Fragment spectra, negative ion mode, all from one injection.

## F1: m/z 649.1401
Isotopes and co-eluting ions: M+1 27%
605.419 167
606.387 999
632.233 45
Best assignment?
Ion formula probably C29H29O17-. This scan alone may not settle the call. Some main peaks are unassigned, so the spectrum may be mixed. It comes off at 2909 s. Collision energy 35.

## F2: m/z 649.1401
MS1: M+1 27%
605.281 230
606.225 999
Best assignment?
Ion formula probably C29H29O17-. This scan alone may not settle the call. Some main peaks are unassigned, so the spectrum may be mixed. It comes off at 2906 s. Collision energy 35.

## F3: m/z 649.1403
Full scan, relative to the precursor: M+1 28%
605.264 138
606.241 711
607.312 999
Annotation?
Ion formula probably C29H29O17-. This scan alone may not settle the call. Some main peaks are unassigned, so the spectrum may be mixed. It comes off at 2905 s. Collision energy 35.

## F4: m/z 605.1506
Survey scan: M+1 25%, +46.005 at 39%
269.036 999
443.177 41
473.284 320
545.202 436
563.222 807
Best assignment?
Composition C28H29O15-; not identified further. This scan alone may not settle the call. Some main peaks are unassigned, so the spectrum may be mixed. It comes off at 2902 s. Collision energy 35.

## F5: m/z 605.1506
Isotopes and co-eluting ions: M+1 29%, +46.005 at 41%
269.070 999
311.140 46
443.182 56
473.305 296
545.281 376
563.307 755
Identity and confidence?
Composition C28H29O15-; not identified further. This scan alone may not settle the call. Some main peaks are unassigned, so the spectrum may be mixed. It comes off at 2908 s. Collision energy 35.

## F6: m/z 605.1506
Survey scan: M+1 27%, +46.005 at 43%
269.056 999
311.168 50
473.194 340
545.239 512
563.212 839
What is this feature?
Composition C28H29O15-; not identified further. This scan alone may not settle the call. Some main peaks are unassigned, so the spectrum may be mixed. It comes off at 2904 s. Collision energy 35.

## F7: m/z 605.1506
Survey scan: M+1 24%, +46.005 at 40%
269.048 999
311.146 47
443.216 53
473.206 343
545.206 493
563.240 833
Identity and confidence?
Composition C28H29O15-; not identified further. This scan alone may not settle the call. Some main peaks are unassigned, so the spectrum may be mixed. It comes off at 2906 s. Collision energy 35.

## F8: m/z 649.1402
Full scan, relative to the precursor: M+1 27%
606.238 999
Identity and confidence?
Ion formula probably C29H29O17-. This scan alone may not settle the call. Some main peaks are unassigned, so the spectrum may be mixed. It comes off at 2908 s. Collision energy 35.

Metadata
Listed for the study as a whole: Petroselinum crispum, blank sample
Mass spectrometer: LTQ-FT (Thermo Fisher Scientific)
Sample: cultivar: Paramount; organism: Petroselinum crispum; tissue: root; treatment: cultivation shelf grown
Study: LC-MS analysis of parsley
